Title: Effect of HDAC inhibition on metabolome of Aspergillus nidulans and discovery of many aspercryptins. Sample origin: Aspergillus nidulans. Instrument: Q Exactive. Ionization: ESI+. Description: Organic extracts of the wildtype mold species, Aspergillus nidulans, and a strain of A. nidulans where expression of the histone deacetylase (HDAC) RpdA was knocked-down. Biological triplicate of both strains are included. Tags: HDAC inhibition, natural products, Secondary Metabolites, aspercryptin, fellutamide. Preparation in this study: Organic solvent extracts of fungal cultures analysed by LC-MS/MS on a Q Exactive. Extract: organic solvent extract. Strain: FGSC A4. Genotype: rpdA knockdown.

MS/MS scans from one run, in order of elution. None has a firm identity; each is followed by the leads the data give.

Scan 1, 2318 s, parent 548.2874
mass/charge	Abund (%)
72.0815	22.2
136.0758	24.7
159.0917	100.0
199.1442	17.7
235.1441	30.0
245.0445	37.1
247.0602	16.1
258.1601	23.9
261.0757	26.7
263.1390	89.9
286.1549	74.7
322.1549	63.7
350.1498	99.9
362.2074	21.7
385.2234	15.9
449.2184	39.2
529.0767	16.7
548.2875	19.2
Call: By mass alone: 159.0917 C10H11N2+, 72.0815 C4H10N+.

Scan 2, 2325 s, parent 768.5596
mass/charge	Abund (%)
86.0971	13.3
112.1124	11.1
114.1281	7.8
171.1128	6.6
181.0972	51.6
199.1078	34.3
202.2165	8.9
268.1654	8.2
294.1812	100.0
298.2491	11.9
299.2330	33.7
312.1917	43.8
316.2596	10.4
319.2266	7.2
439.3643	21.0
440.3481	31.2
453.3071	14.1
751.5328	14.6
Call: Precursor loses NH3 to 751.5328. By mass alone: 114.1281 C7H16N+, 112.1124 C7H14N+, 86.0971 C5H12N+.

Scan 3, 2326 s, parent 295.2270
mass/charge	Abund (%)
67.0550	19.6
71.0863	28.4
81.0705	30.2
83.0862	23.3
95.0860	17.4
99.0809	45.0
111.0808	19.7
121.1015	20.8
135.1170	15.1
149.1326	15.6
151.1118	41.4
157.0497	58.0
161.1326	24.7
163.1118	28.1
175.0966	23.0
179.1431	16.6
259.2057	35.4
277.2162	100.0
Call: A weak lead: FA 18:3;O, C18H30O3, [M+H]+. (p = 0.53).
Peak assignments: 67.0550 = C5H7+ | 71.0863 = C5H11+ | 81.0705 = C6H9+ | 83.0862 = C6H11+ | 95.0860 = C7H11+ | 99.0809 = C6H11O+ | 111.0808 = C7H11O+ | 121.1015 = C9H13+ | 135.1170 = C10H15+ | 149.1326 = C11H17+ | 151.1118 = C10H15O+ | 161.1326 = C12H17+ | 163.1118 = C11H15O+ | 179.1431 = C12H19O+ | 259.2057 = C18H27O+ (2 H2O lost) | 277.2162 = C18H29O2+ (H2O lost)

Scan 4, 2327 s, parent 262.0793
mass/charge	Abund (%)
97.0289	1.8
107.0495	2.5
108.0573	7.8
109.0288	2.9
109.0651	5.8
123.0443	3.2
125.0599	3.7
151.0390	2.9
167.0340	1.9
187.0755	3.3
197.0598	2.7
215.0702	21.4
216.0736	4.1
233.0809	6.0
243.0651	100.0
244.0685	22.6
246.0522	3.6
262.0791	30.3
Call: Likely calcium adduct ion: CaC9H20NO3S+. (p = 0.59)

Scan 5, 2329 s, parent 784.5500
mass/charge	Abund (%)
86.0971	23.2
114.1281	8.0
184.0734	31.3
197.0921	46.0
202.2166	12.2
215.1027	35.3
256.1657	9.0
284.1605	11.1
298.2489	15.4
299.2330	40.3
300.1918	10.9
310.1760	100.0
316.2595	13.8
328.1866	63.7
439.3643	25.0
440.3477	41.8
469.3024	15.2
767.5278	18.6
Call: Precursor loses NH3 to 767.5278. By mass alone: 114.1281 C7H16N+, 86.0971 C5H12N+.

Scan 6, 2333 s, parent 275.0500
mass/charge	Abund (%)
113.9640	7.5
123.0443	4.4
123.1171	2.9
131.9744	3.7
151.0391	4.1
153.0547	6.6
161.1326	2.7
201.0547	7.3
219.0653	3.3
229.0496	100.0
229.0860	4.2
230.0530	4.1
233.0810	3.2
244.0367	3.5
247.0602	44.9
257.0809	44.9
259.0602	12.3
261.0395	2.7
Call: Likely metal adduct ion. (p = 0.54)

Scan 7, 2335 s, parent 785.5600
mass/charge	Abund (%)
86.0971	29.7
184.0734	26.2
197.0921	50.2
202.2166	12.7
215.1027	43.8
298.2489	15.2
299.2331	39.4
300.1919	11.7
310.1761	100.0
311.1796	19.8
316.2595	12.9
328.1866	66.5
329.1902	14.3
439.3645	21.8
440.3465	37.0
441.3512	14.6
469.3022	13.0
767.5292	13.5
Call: By mass alone: 86.0971 C5H12N+.

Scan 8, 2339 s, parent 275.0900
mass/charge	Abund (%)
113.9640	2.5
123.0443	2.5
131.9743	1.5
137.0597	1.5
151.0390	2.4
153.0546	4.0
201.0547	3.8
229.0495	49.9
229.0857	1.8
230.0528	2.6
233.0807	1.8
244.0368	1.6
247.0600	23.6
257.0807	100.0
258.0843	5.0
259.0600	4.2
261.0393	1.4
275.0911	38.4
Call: Ion formula probably C15H15O5+. A better scan would help confirm this. (p = 0.53).
Peak assignments: 153.0546 = C8H9O3+ | 229.0495 = C13H9O4+ (C2H6O lost) | 247.0600 = C13H11O5+ (C2H4 lost) | 257.0807 = C15H13O4+ (H2O lost) | 259.0600 = C14H11O5+ (CH4 lost) | 275.0911 = C15H15O5+ (precursor)

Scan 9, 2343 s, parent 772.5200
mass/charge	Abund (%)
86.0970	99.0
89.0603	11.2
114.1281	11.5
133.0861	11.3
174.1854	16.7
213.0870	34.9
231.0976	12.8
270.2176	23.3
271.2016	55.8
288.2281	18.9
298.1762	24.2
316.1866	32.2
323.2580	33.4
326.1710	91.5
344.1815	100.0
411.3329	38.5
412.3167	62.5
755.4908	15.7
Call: By mass alone: 174.1854 C10H24NO+, 114.1281 C7H16N+, 89.0603 C4H9O2+, 86.0970 C5H12N+.

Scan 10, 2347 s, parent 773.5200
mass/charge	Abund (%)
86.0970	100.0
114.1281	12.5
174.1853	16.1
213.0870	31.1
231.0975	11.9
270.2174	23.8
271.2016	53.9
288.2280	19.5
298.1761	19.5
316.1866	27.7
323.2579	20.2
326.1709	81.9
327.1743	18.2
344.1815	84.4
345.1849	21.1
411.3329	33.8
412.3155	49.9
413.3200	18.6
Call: By mass alone: 174.1853 C10H24NO+, 114.1281 C7H16N+, 86.0970 C5H12N+.

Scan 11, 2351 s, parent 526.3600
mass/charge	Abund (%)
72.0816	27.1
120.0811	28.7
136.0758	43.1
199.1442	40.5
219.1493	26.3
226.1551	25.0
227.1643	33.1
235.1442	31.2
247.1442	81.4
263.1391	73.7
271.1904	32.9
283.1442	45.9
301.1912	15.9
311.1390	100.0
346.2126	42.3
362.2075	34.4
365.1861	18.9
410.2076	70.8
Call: By mass alone: 120.0811 C8H10N+, 72.0816 C4H10N+.

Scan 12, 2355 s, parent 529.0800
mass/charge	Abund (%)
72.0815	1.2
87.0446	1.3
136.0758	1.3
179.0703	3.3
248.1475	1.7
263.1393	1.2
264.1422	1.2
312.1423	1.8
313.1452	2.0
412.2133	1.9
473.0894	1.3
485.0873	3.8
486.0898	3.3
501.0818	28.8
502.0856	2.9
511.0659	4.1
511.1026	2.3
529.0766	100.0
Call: No annotation.

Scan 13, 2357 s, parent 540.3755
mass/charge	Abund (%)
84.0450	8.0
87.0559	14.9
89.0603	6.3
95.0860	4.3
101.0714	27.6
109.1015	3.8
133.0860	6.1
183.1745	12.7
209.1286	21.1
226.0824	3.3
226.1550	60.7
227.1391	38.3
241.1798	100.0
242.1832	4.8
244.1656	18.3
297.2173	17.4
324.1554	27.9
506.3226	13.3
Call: Tentatively CCCCCCCCCCCC(=O)NC(CC(N)=O)C(=O)NC(CCC(N)=O)C(=O)NC(C=O)CC(C)C or a related isomer (C27H49N5O6, [M+H]+). Class: Carboxylic acids and derivatives. (p = 0.57).
Peak assignments: 84.0450 = C4H6NO+ | 87.0559 = C3H7N2O+ | 95.0860 = C7H11+ | 101.0714 = C4H9N2O+ | 183.1745 = C12H23O+ | 209.1286 = C11H17N2O2+ | 226.1550 = C11H20N3O2+ | 227.1391 = C11H19N2O3+ | 241.1798 = C14H25O3+ | 244.1656 = C11H22N3O3+ | 297.2173 = C16H29N2O3+ | 324.1554 = C15H22N3O5+
Ranked candidates for C27H49N5O6 [M+H]+: CCCCCCCCCCCC(=O)NC(CC(N)=O)C(=O)NC(CCC(N)=O)C(=O)NC(C=O)CC(C)C: 57% | not listed: 43%

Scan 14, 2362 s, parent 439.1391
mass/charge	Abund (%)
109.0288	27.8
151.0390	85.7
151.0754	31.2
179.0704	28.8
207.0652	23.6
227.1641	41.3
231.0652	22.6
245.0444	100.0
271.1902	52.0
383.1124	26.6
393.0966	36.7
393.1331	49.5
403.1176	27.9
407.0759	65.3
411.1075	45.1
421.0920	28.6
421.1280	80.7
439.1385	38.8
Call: C24H23O8+; most likely C24H22O8 as [M+H]+. No structure assigned. (p = 0.74).
Peak assignments: 109.0288 = C6H5O2+ | 151.0390 = C8H7O3+ | 151.0754 = C9H11O2+ | 179.0704 = C10H11O3+ | 207.0652 = C11H11O4+ | 231.0652 = C13H11O4+ | 245.0444 = C13H9O5+ | 383.1124 = C21H19O7+ (C3H4O lost) | 393.0966 = C22H17O7+ (C2H6O lost) | 393.1331 = C23H21O6+ (CH2O2 lost) | 403.1176 = C24H19O6+ (2 H2O lost) | 411.1075 = C22H19O8+ (C2H4 lost) | 421.1280 = C24H21O7+ (H2O lost) | 439.1385 = C24H23O8+ (precursor)

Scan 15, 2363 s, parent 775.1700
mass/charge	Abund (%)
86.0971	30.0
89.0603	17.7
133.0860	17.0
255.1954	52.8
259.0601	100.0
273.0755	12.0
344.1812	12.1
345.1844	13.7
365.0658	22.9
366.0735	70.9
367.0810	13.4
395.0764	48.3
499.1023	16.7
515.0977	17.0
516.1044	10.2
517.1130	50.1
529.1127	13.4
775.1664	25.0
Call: By mass alone: 89.0603 C4H9O2+, 86.0971 C5H12N+.

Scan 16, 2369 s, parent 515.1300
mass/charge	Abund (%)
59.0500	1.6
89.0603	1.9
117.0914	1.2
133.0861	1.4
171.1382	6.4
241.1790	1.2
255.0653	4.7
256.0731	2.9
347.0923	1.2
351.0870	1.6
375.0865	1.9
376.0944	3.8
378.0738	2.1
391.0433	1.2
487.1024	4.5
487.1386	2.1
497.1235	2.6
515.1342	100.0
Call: By mass alone: 117.0914 C6H13O2+, 89.0603 C4H9O2+, 59.0500 C3H7O+.

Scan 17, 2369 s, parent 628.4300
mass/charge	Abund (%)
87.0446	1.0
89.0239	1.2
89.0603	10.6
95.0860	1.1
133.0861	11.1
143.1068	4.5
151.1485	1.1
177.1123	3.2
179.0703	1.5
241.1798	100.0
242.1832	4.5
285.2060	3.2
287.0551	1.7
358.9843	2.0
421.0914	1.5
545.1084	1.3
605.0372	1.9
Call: C30H62NO12+; most likely C30H58O12 as [M+NH4]+. No structure assigned. (p = 0.84).
Peak assignments: 89.0603 = C4H9O2+ | 133.0861 = C6H13O3+ | 143.1068 = C8H15O2+ | 241.1798 = C14H25O3+

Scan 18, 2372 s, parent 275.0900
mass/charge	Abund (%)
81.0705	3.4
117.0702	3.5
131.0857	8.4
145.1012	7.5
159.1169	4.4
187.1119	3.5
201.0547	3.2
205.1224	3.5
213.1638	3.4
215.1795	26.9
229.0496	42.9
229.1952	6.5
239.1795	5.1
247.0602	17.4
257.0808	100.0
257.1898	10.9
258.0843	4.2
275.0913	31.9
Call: Precursor loses H2O to 257.0808, C2H4 to 247.0602, C2H6O to 229.0496. By mass alone: 145.1012 C11H13+, 131.0857 C10H11+.

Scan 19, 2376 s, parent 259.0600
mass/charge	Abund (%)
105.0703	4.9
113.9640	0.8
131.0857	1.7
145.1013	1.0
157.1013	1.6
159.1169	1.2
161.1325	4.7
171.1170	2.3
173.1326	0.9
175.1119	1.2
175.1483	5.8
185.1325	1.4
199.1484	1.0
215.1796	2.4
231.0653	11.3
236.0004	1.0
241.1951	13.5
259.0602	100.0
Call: Ion formula C14H11O5+; adduct and structure open. May be an in-source fragment.

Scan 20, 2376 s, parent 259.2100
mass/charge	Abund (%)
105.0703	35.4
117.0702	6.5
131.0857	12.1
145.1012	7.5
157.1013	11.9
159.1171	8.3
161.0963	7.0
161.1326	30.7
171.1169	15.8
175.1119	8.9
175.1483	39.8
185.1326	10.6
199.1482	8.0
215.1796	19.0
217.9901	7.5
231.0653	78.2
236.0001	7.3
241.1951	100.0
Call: Not annotated.

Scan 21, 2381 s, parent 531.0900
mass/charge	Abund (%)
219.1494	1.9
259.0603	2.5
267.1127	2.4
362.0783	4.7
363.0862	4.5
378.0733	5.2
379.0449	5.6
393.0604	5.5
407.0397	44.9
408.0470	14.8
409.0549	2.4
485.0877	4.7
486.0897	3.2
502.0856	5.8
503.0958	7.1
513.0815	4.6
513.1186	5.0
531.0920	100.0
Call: Precursor loses H2O to 513.0815, CO to 503.0958.

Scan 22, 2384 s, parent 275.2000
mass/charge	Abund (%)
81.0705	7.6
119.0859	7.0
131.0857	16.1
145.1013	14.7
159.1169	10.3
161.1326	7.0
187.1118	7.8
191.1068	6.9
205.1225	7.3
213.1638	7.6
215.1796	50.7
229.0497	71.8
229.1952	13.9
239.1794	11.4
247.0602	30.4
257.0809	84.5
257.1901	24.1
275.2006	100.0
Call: Ion formula probably C18H27O2+. Another ion of the same compound would help confirm this.

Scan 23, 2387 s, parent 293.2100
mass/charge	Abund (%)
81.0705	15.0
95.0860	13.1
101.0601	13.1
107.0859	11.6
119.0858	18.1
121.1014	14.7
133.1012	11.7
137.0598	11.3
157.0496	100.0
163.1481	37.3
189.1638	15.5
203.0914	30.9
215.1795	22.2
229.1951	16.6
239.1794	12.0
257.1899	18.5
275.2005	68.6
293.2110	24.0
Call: Ion formula probably C18H29O3+. (p = 0.79).
Peak assignments: 81.0705 = C6H9+ | 95.0860 = C7H11+ | 101.0601 = C5H9O2+ | 107.0859 = C8H11+ | 119.0858 = C9H11+ | 121.1014 = C9H13+ | 133.1012 = C10H13+ | 137.0598 = C8H9O2+ | 163.1481 = C12H19+ | 189.1638 = C14H21+ | 215.1795 = C16H23+ (C2H6O3 lost) | 229.1951 = C17H25+ (CH2O2 + H2O lost) | 239.1794 = C18H23+ (3 H2O lost) | 257.1899 = C18H25O+ (2 H2O lost) | 275.2005 = C18H27O2+ (H2O lost) | 293.2110 = C18H29O3+ (precursor)

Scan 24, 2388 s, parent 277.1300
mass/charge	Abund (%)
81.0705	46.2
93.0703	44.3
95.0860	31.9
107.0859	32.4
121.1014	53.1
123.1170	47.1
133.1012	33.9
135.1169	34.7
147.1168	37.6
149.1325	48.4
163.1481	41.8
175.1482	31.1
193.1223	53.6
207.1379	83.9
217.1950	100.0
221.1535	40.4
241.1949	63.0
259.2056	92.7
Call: By mass alone: 147.1168 C11H15+, 135.1169 C10H15+, 133.1012 C10H13+, 123.1170 C9H15+, 121.1014 C9H13+, 107.0859 C8H11+, 95.0860 C7H11+, 93.0703 C7H9+, 81.0705 C6H9+.

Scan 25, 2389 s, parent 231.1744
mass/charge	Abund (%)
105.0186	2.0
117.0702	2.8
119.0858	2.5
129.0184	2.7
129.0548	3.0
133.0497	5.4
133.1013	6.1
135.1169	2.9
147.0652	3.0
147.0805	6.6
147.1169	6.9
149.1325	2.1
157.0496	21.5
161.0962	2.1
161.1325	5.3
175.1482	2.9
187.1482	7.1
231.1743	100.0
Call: Ion formula C16H23O+; adduct and structure open. (p = 0.99).
Peak assignments: 117.0702 = C9H9+ | 119.0858 = C9H11+ | 133.1013 = C10H13+ (C6H10O lost) | 135.1169 = C10H15+ (C6H8O lost) | 147.0805 = C10H11O+ (C6H12 lost) | 147.1169 = C11H15+ (C5H8O lost) | 149.1325 = C11H17+ (C5H6O lost) | 161.0962 = C11H13O+ (C5H10 lost) | 161.1325 = C12H17+ (C4H6O lost) | 175.1482 = C13H19+ (C3H4O lost) | 187.1482 = C14H19+ (C2H4O lost) | 231.1743 = C16H23O+ (precursor)
